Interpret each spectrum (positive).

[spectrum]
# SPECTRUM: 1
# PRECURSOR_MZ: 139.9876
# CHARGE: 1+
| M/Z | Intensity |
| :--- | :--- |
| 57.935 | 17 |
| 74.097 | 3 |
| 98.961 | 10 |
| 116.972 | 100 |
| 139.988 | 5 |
Reads as inorganic or metal-containing ion. Observed at 8.6 min.

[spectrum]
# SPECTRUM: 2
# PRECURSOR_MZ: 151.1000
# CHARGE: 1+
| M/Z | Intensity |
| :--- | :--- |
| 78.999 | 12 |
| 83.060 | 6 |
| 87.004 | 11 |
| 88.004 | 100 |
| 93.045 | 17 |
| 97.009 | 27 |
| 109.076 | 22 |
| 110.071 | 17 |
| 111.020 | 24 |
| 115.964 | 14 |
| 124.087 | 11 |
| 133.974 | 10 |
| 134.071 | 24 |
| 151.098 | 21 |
Likely formula C7H10N4 ([M+H]+, ion C7H11N4+). Observed at 8.6 min.

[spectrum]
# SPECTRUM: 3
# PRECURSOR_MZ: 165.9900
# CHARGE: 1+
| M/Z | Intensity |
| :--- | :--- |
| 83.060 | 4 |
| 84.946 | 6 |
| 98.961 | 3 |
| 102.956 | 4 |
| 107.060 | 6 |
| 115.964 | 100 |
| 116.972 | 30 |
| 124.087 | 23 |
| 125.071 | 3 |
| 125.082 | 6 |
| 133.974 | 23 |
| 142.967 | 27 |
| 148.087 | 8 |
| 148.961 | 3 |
Reads as inorganic or metal-containing ion. Observed at 8.6 min.

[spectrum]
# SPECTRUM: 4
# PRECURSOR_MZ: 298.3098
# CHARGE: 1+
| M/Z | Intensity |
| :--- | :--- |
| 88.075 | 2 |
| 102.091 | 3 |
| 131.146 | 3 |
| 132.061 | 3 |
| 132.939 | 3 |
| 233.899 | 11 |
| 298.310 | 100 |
Likely formula C19H39NO ([M+H]+, ion C19H40NO+). Observed at 8.6 min.

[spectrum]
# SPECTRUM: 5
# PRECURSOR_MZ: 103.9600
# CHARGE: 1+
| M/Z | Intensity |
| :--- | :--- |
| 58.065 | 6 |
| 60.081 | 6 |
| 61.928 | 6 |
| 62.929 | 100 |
Reads as inorganic or metal-containing ion. A better scan would help confirm this. Observed at 8.6 min.

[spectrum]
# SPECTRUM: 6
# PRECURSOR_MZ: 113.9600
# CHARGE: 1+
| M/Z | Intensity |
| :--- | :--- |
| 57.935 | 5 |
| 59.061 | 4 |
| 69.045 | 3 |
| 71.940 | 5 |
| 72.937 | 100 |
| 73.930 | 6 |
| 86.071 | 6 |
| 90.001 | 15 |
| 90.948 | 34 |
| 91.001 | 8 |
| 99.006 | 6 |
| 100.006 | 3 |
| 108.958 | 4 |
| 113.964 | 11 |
Reads as inorganic or metal-containing ion. A better scan would help confirm this. Observed at 8.6 min.

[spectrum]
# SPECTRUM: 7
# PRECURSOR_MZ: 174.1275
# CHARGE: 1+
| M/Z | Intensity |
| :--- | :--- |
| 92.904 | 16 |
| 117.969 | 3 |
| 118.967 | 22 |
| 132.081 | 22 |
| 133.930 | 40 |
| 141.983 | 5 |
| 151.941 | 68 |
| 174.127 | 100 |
Ion formula C12H16N+; adduct and structure open. A better scan would help confirm this. Observed at 8.6 min.

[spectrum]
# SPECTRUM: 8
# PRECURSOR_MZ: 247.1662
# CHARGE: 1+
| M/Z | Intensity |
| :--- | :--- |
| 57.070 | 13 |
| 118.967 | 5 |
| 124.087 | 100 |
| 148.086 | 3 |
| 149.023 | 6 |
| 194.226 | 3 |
Best ion formula, uncertain: C12H19N6+. Observed at 8.6 min.
Fragment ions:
57.070 C4H9+ (C8H10N6 lost)
124.087 C6H10N3+ (C6H9N3 lost)

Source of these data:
Organism or sample type: Mus musculus
Acquired on: Q Exactive
Preparation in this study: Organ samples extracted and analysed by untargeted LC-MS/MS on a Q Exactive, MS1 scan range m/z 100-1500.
This injection: sex: female
Title: ABX 3D Mouse Plates 22-28
MassIVE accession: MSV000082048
